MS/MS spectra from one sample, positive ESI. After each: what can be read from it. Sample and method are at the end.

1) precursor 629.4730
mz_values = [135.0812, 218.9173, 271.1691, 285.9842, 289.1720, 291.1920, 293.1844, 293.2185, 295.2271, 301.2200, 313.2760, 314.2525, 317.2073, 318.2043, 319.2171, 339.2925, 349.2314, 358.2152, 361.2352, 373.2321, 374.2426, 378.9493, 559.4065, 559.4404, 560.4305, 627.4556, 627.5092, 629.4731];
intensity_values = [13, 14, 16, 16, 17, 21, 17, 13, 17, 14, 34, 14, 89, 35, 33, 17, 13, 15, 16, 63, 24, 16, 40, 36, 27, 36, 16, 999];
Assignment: Tentative composition C37H66NaO6+. RT 9.1 min.

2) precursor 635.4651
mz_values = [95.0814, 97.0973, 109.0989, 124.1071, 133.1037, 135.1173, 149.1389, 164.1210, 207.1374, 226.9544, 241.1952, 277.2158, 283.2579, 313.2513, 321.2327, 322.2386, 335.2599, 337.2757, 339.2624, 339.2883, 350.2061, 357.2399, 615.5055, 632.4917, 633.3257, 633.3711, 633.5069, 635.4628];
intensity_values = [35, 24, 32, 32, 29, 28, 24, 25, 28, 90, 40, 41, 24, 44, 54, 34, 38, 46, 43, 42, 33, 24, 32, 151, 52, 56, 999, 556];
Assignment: Tentative composition C34H68O8P+. A better scan would help confirm this. Some main peaks are unassigned, so the spectrum may be mixed. RT 9.1 min.

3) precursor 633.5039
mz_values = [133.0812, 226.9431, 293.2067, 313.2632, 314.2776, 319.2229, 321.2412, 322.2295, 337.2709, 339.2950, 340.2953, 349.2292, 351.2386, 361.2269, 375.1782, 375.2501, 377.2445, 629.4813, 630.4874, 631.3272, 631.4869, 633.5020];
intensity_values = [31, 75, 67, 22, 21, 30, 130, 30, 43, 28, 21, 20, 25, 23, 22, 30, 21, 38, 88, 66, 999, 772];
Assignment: Tentative composition C39H69O6+. A better scan would help confirm this. RT 9.1 min.

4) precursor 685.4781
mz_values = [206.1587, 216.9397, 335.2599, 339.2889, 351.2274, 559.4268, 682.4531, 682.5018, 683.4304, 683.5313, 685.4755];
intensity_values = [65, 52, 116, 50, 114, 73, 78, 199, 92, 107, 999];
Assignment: Tentative composition C38H70O8P+. RT 9.2 min.

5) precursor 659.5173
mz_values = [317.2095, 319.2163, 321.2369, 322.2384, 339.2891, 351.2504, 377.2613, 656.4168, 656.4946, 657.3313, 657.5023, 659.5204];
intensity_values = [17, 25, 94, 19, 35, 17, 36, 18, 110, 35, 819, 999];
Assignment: The ion is C39H72NaO6+. RT 9.2 min.

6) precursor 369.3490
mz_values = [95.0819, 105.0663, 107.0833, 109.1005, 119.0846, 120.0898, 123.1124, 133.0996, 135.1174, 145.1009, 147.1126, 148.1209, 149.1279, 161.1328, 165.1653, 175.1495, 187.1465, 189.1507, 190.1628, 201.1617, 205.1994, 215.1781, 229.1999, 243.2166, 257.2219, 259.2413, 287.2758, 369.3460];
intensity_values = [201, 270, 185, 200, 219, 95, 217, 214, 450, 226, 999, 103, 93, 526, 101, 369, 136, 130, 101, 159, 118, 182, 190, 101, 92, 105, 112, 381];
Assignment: Tentative composition C27H45+. RT 9.2 min.

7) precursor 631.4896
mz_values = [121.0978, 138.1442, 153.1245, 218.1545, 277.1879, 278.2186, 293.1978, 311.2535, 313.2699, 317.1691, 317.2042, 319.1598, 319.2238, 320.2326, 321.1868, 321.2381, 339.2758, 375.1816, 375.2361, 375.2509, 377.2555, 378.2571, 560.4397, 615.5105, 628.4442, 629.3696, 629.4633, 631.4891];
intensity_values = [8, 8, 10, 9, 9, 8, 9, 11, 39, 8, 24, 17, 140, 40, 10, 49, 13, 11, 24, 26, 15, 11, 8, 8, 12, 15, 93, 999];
ion = ["", "", "C8H18NaO+", "", "", "", "", "C17H36NaO3+", "C19H37O3+", "C17H26NaO4+", "", "", "", "", "", "", "", "", "", "C21H36NaO4+", "", "", "", "", "", "", "", "precursor"]
Assignment: Tentative composition C37H68NaO6+. RT 9.2 min.

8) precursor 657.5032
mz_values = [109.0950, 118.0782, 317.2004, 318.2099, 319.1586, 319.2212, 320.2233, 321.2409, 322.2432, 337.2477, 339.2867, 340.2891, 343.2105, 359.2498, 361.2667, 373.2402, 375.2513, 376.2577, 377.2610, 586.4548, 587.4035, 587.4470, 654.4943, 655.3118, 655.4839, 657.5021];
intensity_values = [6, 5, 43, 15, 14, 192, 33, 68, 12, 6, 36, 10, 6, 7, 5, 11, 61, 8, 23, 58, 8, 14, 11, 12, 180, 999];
ion = ["", "", "", "", "", "C18H32NaO3+", "", "C20H33O3+", "", "", "", "", "", "", "", "", "", "", "", "", "", "", "", "", "", "precursor"]
Assignment: Likely formula C39H70O6 ([M+Na]+, ion C39H70NaO6+). RT 9.2 min.

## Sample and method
Source given for the study: animalia
Instrument: maXis
Preparation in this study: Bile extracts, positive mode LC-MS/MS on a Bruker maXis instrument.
This injection: method: positive mode LC-MS/MS, maXis; material: gallbladder
Dataset: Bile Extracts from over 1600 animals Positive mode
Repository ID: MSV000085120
